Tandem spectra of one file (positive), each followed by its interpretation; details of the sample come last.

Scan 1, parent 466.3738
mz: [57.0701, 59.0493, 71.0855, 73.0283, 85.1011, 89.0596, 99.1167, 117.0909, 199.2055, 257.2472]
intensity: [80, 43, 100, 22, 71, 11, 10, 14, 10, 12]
assignment: ["C4H9+", "C3H7O+", "C5H11+", "C3H5O2+", "C6H13+", null, "C7H15+", "C6H13O2+", "C13H27O+", "C16H33O2+"]
-> Ion C24H52NO7+, likely [M+NH4]+ of C24H48O7; structure open. Retention time: 8.3 min.

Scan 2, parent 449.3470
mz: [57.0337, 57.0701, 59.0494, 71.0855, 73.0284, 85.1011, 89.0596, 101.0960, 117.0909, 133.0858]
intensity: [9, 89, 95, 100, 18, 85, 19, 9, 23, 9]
assignment: ["C3H5O+", "C4H9+", "C3H7O+", "C5H11+", "C3H5O2+", "C6H13+", null, "C6H13O+", "C6H13O2+", null]
-> Tentative composition C24H49O7+. Retention time: 8.3 min.
Candidates for C24H50O8 [M+H-H2O]+, with the chance of each: CCCCCCCCCCOCCOCCOCCOCCOCCOCCOCCO 0.20; OCCOCCOCCOCCCCCCCCCCCCOCCOCCOCCO 0.03; something else 0.77

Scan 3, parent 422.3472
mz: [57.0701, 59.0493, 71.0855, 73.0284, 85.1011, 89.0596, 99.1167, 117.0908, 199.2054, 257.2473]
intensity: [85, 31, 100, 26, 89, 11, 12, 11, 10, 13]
assignment: ["C4H9+", "C3H7O+", "C5H11+", "C3H5O2+", "C6H13+", null, "C7H15+", "C6H13O2+", "C13H27O+", "C16H33O2+"]
-> Ion C22H48NO6+, likely [M+NH4]+ of C22H44O6; structure open. Retention time: 8.3 min.

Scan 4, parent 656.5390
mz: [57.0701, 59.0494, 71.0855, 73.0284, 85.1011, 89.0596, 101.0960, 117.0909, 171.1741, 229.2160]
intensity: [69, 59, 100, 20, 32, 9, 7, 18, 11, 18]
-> Formula candidates: C45H70NO2+ 0.66. If right, neutral C45H66O2, [M+NH4]+. Under C45H70NO2+: assigned ions: 229.2160 C14H29O2+, 171.1741 C11H23O+, 117.0909 C6H13O2+, 101.0960 C6H13O+, 85.1011 C6H13+, 73.0284 C3H5O2+, 71.0855 C5H11+, 59.0494 C3H7O+, 57.0701 C4H9+. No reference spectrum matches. Retention time: 8.4 min.

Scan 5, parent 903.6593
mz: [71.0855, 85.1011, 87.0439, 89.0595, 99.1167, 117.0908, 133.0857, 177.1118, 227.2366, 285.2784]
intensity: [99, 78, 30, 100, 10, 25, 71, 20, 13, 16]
assignment: ["C5H11+", "C6H13+", "C4H7O2+", "C4H9O2+", "C7H15+", "C6H13O2+", null, "C8H17O4+", "C15H31O+", "C18H37O2+"]
-> Tentative composition C46H95O16+. This ion alone may not settle the call. Retention time: 8.4 min.

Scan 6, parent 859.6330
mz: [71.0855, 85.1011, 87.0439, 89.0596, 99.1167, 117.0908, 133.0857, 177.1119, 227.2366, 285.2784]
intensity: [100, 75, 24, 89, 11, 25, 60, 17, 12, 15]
assignment: ["C5H11+", "C6H13+", "C4H7O2+", "C4H9O2+", "C7H15+", "C6H13O2+", null, "C8H17O4+", "C15H31O+", "C18H37O2+"]
-> Tentative composition C44H91O15+. This ion alone may not settle the call. Retention time: 8.4 min.

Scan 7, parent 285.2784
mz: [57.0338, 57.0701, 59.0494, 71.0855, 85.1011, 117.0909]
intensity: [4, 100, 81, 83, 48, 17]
assignment: ["C3H5O+", "C4H9+", "C3H7O+", "C5H11+", "C6H13+", "C6H13O2+"]
-> Ion C18H37O2+, likely [M+H]+ of C18H36O2; structure open. Retention time: 8.5 min.

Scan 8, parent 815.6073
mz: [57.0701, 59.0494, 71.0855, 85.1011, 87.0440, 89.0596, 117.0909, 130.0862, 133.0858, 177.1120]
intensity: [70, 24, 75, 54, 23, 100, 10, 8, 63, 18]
assignment: ["C4H9+", "C3H7O+", "C5H11+", "C6H13+", "C4H7O2+", "C4H9O2+", "C6H13O2+", null, null, "C8H17O4+"]
-> Tentative composition C42H87O14+. This ion alone may not settle the call. Retention time: 8.5 min.

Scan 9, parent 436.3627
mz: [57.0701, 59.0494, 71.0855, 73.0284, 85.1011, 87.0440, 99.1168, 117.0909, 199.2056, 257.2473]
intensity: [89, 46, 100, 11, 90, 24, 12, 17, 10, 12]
assignment: ["C4H9+", "C3H7O+", "C5H11+", "C3H5O2+", "C6H13+", "C4H7O2+", "C7H15+", "C6H13O2+", "C13H27O+", "C16H33O2+"]
-> Ion C23H50NO6+, likely [M+NH4]+ of C23H46O6; structure open. Retention time: 8.7 min.

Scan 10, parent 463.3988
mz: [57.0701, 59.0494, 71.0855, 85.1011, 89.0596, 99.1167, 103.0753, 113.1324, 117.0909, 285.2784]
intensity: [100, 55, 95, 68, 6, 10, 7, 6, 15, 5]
assignment: ["C4H9+", "C3H7O+", "C5H11+", "C6H13+", null, "C7H15+", "C5H11O2+", "C8H17+", "C6H13O2+", "C18H37O2+"]
-> Tentative composition C26H55O6+. Retention time: 8.7 min.
Candidates for C26H54O6 [M+H]+, with the chance of each: CCCCCCCCCCCCCOCC(C)OCC(C)OCC(C)OCCOCCO 0.40; something else 0.60

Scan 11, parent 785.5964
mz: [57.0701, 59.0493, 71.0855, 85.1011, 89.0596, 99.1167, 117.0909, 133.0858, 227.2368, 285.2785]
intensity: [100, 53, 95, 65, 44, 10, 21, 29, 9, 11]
assignment: ["C4H9+", "C3H7O+", "C5H11+", "C6H13+", "C4H9O2+", "C7H15+", "C6H13O2+", null, "C15H31O+", "C18H37O2+"]
-> Tentative composition C41H85O13+. This ion alone may not settle the call. Retention time: 8.8 min.

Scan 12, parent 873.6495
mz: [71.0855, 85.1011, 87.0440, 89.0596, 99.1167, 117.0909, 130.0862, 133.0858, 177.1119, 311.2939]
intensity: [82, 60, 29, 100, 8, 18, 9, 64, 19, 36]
assignment: ["C5H11+", "C6H13+", "C4H7O2+", "C4H9O2+", "C7H15+", "C6H13O2+", null, null, "C8H17O4+", "C20H39O2+"]
-> Tentative composition C45H93O15+. Retention time: 8.8 min.
Candidates for C45H92O15 [M+H]+, with the chance of each: CCCCCCCCCCCCCCCCCOCCOCCOCCOCCOCCOCCOCCOCCOCCOCCOCCOCCOCCOCCO 0.14; something else 0.86

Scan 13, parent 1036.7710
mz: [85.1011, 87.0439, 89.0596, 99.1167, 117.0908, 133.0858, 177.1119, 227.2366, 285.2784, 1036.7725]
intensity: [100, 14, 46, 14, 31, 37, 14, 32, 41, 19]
assignment: ["C6H13+", "C4H7O2+", "C4H9O2+", "C7H15+", "C6H13O2+", null, "C8H17O4+", "C15H31O+", "C18H37O2+", "C52H110NO18+ (precursor)"]
-> Ion C52H110NO18+, likely [M+NH4]+ of C52H106O18; structure open. A better scan would help confirm this. Retention time: 8.9 min.
Candidates for C52H106O18 [M+NH4]+, with the chance of each: CCCCCCCCCCCCCCCCCCOCCOCCOCCOCCOCCOCCOCCOCCOCCOCCOCCOCCOCCOCCOCCOCCOCCO 0.35; something else 0.65

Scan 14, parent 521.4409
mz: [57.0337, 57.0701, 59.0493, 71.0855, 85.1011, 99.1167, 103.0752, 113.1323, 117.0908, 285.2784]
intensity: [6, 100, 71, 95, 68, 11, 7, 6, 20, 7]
assignment: ["C3H5O+", "C4H9+", "C3H7O+", "C5H11+", "C6H13+", "C7H15+", "C5H11O2+", "C8H17+", "C6H13O2+", "C18H37O2+"]
-> Ion C29H61O7+, likely [M+H]+ of C29H60O7; structure open. Retention time: 9.0 min.
Candidates for C29H60O7 [M+H]+, with the chance of each: CCCCCCCCCCCCCOCC(C)OCC(C)OCC(C)OCC(C)OCCOCCO 0.09; CCCCCCCCCCCCCCOCC(C)OCC(C)OCC(C)OCCOCCOCCO 0.06; CCCCCCCCCCCCCCCOCC(C)OCC(C)OCCOCCOCCOCCO 0.05; something else 0.80

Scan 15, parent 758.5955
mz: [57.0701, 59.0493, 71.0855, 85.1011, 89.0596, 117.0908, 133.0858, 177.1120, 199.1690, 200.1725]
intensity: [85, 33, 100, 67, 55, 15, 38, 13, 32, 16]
assignment: ["C4H9+", "C3H7O+", "C5H11+", "C6H13+", "C4H9O2+", "C6H13O2+", null, "C8H17O4+", "C12H23O2+", null]
-> Ion C39H84NO12+, likely [M+NH4]+ of C39H80O12; structure open. Retention time: 9.0 min.
Candidates for C39H80O12 [M+NH4]+, with the chance of each: CCCCCCCCCCCCOCC(C)OCC(C)OCC(C)OCC(C)OCC(C)OCCOCCOCCOCCOCCOCCO 0.49; something else 0.51

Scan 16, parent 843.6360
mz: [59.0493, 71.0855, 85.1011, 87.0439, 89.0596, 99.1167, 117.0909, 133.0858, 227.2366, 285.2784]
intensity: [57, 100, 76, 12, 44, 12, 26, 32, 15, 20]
assignment: ["C3H7O+", "C5H11+", "C6H13+", "C4H7O2+", "C4H9O2+", "C7H15+", "C6H13O2+", null, "C15H31O+", "C18H37O2+"]
-> [M+H]+ of C44H90O14; a weak lead is CCCCCCCCCCCCCCCCCCOCCOCCOCCOCCOCCOCCOCCOCCOCCOCCOCCOCCOCCO or something close to it. Likely class: Organooxygen compounds. Retention time: 9.0 min.
Candidates for C44H90O14 [M+H]+, with the chance of each: CCCCCCCCCCCCCCCCCCOCCOCCOCCOCCOCCOCCOCCOCCOCCOCCOCCOCCOCCO 0.11; CCCCCCCCCCCCOCCOCCOCCOCCOCCOCCOCCOCCOCCOCCOCCOCCOCCOCCCCCC (in silico) 0.04; something else 0.85

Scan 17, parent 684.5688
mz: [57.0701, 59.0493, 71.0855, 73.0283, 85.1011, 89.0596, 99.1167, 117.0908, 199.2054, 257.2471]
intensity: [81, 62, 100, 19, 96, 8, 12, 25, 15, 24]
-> Small ions: 117.0908 C6H13O2+, 99.1167 C7H15+, 89.0596 C4H9O2+, 85.1011 C6H13+, 73.0283 C3H5O2+, 71.0855 C5H11+, 59.0493 C3H7O+, 57.0701 C4H9+. Formula candidates: C40H79NO5P+ 0.29; C47H74NO2+ 0.08. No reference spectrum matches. Retention time: 9.0 min.

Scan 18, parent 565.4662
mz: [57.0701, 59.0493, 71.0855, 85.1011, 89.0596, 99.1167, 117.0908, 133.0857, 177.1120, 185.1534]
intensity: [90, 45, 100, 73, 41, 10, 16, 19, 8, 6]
assignment: ["C4H9+", "C3H7O+", "C5H11+", "C6H13+", null, "C7H15+", "C6H13O2+", null, null, "C11H21O2+"]
-> Ion C31H65O8+, likely [M+H]+ of C31H64O8; structure open. Retention time: 9.1 min.
Candidates for C31H64O8 [M+H]+, with the chance of each: CCCCCCCCCCCCCOCC(C)OCC(C)OCC(C)OCC(C)OCCOCCOCCO 0.22; CCCCCCCCCCCCOCC(C)OCC(C)OCC(C)OCC(C)OCC(C)OCCOCCO 0.09; CCCCCCCCCCCCCCOCC(C)OCC(C)OCC(C)OCCOCCOCCOCCO 0.04; CCCCCCCCCCCCCCCOCC(C)OCC(C)OCCOCCOCCOCCOCCO 0.03; something else 0.62

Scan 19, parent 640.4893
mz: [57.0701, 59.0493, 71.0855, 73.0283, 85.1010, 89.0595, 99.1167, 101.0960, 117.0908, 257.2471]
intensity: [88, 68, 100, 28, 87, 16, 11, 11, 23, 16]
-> Small ions: 117.0908 C6H13O2+, 101.0960 C6H13O+, 99.1167 C7H15+, 89.0595 C4H9O2+, 85.1010 C6H13+, 73.0283 C3H5O2+, 71.0855 C5H11+, 59.0493 C3H7O+, 57.0701 C4H9+. Formula candidates: C35H66N3O7+ 0.14. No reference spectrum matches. Retention time: 9.1 min.

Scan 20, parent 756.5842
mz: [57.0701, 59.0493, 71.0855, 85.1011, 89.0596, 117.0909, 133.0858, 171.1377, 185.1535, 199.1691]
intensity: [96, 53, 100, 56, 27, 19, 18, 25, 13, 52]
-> Small ions: 171.1377 C10H19O2+, 117.0909 C6H13O2+, 89.0596 C4H9O2+, 85.1011 C6H13+, 71.0855 C5H11+, 59.0493 C3H7O+, 57.0701 C4H9+. No confident formula. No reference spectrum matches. Retention time: 9.1 min.

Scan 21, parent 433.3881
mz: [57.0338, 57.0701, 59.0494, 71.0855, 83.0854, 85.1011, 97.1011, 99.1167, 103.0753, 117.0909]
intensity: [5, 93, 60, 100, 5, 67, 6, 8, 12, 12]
assignment: ["C3H5O+", "C4H9+", "C3H7O+", "C5H11+", "C6H11+", "C6H13+", "C7H13+", "C7H15+", "C5H11O2+", "C6H13O2+"]
-> Ion C25H53O5+, likely [M+H]+ of C25H52O5; structure open. Retention time: 9.1 min.
Candidates for C25H52O5 [M+H]+, with the chance of each: CCCCCCCCCCCCCOCC(C)OCC(C)OCC(C)OCC(C)O (in silico) 0.16; something else 0.84

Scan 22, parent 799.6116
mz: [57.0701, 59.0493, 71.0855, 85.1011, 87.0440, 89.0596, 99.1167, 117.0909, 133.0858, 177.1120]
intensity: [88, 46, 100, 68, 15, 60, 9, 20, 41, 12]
assignment: ["C4H9+", "C3H7O+", "C5H11+", "C6H13+", "C4H7O2+", "C4H9O2+", "C7H15+", "C6H13O2+", null, "C8H17O4+"]
-> Tentative composition C42H87O13+. Retention time: 9.2 min.

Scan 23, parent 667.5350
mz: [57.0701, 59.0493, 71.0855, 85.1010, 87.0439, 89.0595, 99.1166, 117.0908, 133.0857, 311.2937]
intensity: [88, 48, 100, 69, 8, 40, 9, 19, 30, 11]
assignment: ["C4H9+", "C3H7O+", "C5H11+", "C6H13+", "C4H7O2+", null, "C7H15+", "C6H13O2+", null, "C20H39O2+"]
-> [M+H]+ of C36H74O10; a weak lead is CCCCCCCCCCCCCCCCCCOCCOCCOCCOCCOCCOCCOCCOCCOCCO or something close to it. Retention time: 9.2 min.
Candidates for C36H74O10 [M+H]+, with the chance of each: CCCCCCCCCCCCCCCCCCOCCOCCOCCOCCOCCOCCOCCOCCOCCO 0.51; something else 0.49

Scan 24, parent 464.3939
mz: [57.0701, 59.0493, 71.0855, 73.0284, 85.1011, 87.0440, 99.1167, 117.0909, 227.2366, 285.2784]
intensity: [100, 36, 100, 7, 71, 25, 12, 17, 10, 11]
assignment: ["C4H9+", "C3H7O+", "C5H11+", "C3H5O2+", "C6H13+", "C4H7O2+", "C7H15+", "C6H13O2+", "C15H31O+", "C18H37O2+"]
-> Ion C25H54NO6+, likely [M+NH4]+ of C25H50O6; structure open. Retention time: 9.3 min.

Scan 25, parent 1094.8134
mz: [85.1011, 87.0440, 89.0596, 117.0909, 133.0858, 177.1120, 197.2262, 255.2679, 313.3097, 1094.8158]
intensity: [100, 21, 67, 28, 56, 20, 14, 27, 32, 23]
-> Small ions: 117.0909 C6H13O2+, 89.0596 C4H9O2+, 87.0440 C4H7O2+, 85.1011 C6H13+. No confident formula. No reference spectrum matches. Retention time: 9.3 min.

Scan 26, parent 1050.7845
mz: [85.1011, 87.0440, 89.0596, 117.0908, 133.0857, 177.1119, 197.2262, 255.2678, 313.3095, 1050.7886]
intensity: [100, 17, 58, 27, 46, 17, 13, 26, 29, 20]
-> Small ions: 117.0908 C6H13O2+, 89.0596 C4H9O2+, 87.0440 C4H7O2+, 85.1011 C6H13+. No confident formula. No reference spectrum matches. Retention time: 9.3 min.

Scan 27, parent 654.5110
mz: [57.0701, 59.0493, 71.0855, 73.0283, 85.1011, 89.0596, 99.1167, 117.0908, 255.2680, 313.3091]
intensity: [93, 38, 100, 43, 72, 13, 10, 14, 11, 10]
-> Small ions: 117.0908 C6H13O2+, 99.1167 C7H15+, 89.0596 C4H9O2+, 85.1011 C6H13+, 73.0283 C3H5O2+, 71.0855 C5H11+, 59.0493 C3H7O+, 57.0701 C4H9+. No confident formula. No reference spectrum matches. Retention time: 9.3 min.

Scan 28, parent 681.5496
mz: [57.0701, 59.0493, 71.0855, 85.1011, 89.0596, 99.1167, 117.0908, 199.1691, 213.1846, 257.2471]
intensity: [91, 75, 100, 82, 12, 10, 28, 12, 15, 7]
assignment: ["C4H9+", "C3H7O+", "C5H11+", "C6H13+", null, "C7H15+", "C6H13O2+", "C12H23O2+", "C13H25O2+", "C16H33O2+"]
-> Tentative composition C37H77O10+. This ion alone may not settle the call. Retention time: 9.4 min.

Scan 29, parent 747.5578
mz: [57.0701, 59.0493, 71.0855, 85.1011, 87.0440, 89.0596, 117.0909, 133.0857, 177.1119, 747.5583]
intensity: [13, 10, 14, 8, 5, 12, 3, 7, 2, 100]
assignment: ["C4H9+", "C3H7O+", "C5H11+", "C6H13+", "C4H7O2+", null, "C6H13O2+", null, null, "C39H80NaO11+ (precursor)"]
-> Ion C39H80NaO11+, likely [M+Na]+ of C39H80O11; structure open. This ion alone may not settle the call. Retention time: 9.5 min.

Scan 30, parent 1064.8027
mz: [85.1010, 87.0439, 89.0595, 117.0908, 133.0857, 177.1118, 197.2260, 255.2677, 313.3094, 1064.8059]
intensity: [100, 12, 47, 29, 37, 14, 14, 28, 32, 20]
assignment: ["C6H13+", "C4H7O2+", "C4H9O2+", "C6H13O2+", null, "C8H17O4+", "C14H29+", "C17H35O+", "C20H41O2+", "C54H114NO18+ (precursor)"]
-> Tentative composition C54H114NO18+. Retention time: 9.5 min.

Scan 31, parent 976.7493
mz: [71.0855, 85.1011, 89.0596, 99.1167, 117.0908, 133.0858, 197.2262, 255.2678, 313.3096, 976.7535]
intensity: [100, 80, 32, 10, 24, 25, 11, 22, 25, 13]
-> Small ions: 117.0908 C6H13O2+, 99.1167 C7H15+, 89.0596 C4H9O2+, 85.1011 C6H13+, 71.0855 C5H11+. No confident formula. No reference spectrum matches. Retention time: 9.6 min.

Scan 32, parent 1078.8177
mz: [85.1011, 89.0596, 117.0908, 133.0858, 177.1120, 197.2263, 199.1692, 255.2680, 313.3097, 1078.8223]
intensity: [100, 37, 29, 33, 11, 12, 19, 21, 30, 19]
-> Small ions: 117.0908 C6H13O2+, 89.0596 C4H9O2+, 85.1011 C6H13+. No confident formula. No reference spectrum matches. Retention time: 9.8 min.

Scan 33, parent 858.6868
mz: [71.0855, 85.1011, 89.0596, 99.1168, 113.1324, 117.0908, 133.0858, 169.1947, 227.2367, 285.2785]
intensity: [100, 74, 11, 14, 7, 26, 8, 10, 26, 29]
assignment: ["C5H11+", "C6H13+", null, "C7H15+", "C8H17+", "C6H13O2+", null, "C12H25+", "C15H31O+", "C18H37O2+"]
-> Ion C45H96NO13+, likely [M+NH4]+ of C45H92O13; structure open. A better scan would help confirm this. Retention time: 9.8 min.

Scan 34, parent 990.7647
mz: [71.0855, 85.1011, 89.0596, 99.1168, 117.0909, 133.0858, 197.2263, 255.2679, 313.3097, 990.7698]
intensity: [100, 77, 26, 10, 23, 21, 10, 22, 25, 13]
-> Small ions: 117.0909 C6H13O2+, 99.1168 C7H15+, 89.0596 C4H9O2+, 85.1011 C6H13+, 71.0855 C5H11+. No confident formula. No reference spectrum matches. Retention time: 9.8 min.

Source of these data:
Source given for the study: built environment
MS platform: Q Exactive
Run details: surface location: water_fountain; extract: 50% ethanol; setting: office building; material: metal surface swab; method: C18 positive ESI Q Exactive Plus
Data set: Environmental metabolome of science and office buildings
Keywords: built environment
Repository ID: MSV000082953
